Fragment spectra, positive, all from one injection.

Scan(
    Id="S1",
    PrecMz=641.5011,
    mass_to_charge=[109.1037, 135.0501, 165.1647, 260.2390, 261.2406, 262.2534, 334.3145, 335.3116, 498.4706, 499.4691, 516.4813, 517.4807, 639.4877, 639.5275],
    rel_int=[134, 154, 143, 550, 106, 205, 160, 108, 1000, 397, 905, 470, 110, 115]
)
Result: Small ions: 165.1647 C12H21+. No confident formula. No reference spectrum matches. It comes off at 8.3 min.

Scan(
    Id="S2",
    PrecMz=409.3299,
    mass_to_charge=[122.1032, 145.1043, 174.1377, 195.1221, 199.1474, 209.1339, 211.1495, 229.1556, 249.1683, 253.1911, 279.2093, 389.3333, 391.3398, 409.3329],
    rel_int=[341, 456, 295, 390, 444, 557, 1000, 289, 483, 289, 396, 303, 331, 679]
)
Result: Best ion formula, uncertain: C25H45O4+. Another ion of the same compound would help confirm this. Much of the strong signal is not assigned to this ion. It comes off at 8.1 min.

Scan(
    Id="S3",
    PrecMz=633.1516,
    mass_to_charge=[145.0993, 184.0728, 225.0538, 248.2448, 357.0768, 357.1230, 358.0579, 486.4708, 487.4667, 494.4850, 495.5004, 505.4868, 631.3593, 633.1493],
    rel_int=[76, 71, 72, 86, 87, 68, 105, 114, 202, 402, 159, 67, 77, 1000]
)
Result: No confident formula. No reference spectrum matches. It comes off at 8.3 min.

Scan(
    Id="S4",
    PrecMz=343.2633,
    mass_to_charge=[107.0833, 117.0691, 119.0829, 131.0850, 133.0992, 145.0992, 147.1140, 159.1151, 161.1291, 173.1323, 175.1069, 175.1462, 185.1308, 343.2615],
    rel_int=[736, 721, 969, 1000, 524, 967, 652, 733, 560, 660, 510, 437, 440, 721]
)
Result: Ion formula C23H35O2+; adduct and structure open. Much of the strong signal is not assigned to this ion. It comes off at 8.0 min.

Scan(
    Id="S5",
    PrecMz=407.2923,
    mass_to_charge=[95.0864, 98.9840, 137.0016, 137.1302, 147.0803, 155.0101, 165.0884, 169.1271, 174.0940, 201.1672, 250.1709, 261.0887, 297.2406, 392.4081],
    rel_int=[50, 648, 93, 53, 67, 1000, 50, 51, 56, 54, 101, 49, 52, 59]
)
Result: Best ion formula, uncertain: C21H44O5P+. (p = 0.84). It comes off at 8.5 min.
Assigned peaks: 95.0864: C7H11+ | 98.9840: H4O4P+ | 147.0803: C10H11O+ | 155.0101: C3H8O5P+

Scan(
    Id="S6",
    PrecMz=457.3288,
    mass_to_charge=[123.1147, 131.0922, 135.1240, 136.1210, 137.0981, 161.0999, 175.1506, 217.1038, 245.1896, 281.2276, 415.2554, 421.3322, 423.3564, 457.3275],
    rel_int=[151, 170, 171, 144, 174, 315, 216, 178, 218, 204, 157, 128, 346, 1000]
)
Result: No confident formula. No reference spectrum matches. It comes off at 7.9 min.

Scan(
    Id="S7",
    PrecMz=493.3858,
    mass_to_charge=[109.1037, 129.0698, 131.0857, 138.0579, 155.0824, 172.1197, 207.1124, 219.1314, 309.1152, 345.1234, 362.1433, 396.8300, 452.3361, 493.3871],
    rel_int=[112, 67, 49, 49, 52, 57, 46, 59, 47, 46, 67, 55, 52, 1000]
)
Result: Small ions: 131.0857 C10H11+, 129.0698 C10H9+. No confident formula. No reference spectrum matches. It comes off at 8.4 min.

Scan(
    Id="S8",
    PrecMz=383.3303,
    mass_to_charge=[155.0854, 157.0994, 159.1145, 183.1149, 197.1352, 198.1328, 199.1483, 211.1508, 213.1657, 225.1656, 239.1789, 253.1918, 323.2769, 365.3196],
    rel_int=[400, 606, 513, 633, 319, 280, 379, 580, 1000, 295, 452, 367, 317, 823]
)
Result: Ion formula C27H43O+; adduct and structure open. Much of the strong signal is not assigned to this ion. It comes off at 8.1 min.

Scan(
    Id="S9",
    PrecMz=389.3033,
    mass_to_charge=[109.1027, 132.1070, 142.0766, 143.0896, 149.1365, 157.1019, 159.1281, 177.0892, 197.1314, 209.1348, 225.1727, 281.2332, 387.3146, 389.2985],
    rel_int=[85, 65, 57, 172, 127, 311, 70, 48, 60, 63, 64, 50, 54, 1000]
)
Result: Small ions: 157.1019 C12H13+. No confident formula. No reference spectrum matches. It comes off at 8.3 min.

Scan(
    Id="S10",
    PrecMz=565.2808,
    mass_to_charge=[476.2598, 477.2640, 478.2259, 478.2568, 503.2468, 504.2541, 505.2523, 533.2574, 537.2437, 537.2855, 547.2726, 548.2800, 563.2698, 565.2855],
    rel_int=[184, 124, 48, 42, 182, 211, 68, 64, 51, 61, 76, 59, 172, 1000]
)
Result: Best ion formula, uncertain: C34H37N4O4+. (p = 0.82). It comes off at 8.0 min.
Assigned peaks: 476.2598: C33H34NO2+ (loss of CH3N3O2) | 477.2640: C31H33N4O+ (loss of C3H4O3) | 503.2468: C32H31N4O2+ (loss of C2H6O2) | 505.2523: C33H33N2O3+ (loss of CH4N2O) | 533.2574: C33H33N4O3+ (loss of CH4O) | 537.2855: C33H37N4O3+ (loss of CO) | 547.2726: C34H35N4O3+ (loss of H2O) | 565.2855: precursor

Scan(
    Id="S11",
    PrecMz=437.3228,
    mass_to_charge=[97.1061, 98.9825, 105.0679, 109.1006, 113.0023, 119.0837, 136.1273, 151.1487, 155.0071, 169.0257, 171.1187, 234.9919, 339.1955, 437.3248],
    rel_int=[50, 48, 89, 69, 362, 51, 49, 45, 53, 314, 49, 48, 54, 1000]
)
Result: Small ions: 151.1487 C11H19+. No confident formula. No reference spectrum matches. It comes off at 8.2 min.

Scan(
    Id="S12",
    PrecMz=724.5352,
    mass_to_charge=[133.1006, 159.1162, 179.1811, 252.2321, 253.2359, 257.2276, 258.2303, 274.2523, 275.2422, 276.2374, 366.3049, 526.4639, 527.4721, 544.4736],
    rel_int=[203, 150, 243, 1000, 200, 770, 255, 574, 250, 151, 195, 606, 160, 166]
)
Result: Probably HexCer 35:4;O3, C41H73NO9, as [M+H]+. (p = 0.79). It comes off at 8.4 min.
Assigned peaks: 133.1006: C10H13+ | 159.1162: C12H15+ | 179.1811: C13H23+ | 252.2321: C16H30NO+ | 257.2276: C19H29+ | 274.2523: C19H32N+ | 526.4639: C35H60NO2+ | 544.4736: C35H62NO3+

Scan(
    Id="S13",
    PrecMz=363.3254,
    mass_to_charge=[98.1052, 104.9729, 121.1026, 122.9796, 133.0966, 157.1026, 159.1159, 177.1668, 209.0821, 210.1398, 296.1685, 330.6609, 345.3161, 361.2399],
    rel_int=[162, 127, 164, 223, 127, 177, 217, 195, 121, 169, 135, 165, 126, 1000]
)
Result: Best ion formula, uncertain: C24H43O2+. Much of the strong signal is not assigned to this ion. It comes off at 8.0 min.

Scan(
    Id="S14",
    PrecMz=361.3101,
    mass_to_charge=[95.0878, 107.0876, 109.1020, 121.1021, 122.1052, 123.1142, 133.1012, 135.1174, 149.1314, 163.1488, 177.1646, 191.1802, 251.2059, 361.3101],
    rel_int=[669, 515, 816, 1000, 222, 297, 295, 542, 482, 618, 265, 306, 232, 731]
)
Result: Best ion formula, uncertain: C24H41O2+. (p = 0.84). It comes off at 8.2 min.
Assigned peaks: 109.1020: C8H13+ | 121.1021: C9H13+ | 133.1012: C10H13+ | 135.1174: C10H15+ | 149.1314: C11H17+ | 163.1488: C12H19+ | 177.1646: C13H21+ | 191.1802: C14H23+ | 361.3101: precursor

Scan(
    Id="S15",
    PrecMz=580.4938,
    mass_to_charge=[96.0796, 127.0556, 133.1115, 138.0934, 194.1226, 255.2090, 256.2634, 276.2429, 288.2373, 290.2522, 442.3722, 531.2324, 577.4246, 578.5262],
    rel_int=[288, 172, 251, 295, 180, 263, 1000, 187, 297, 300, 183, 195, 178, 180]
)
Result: Best ion formula, uncertain: C35H66NO5+. Much of the strong signal is not assigned to this ion. It comes off at 8.6 min.

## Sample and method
Source: Oculina patagonica
Acquired on: maXis
Sample: material: coral tissue; setting: 28 °C; treatment: coral with the two vibrios in the same membrane; method: C18 reversed phase, ESI positive, maXis Q-TOF
Dataset: Metabolomes from O. patagonica - V. mediterranei - V. coralliilyticus co-cultures
Keywords: Coral, vibrio, Coral bleaching
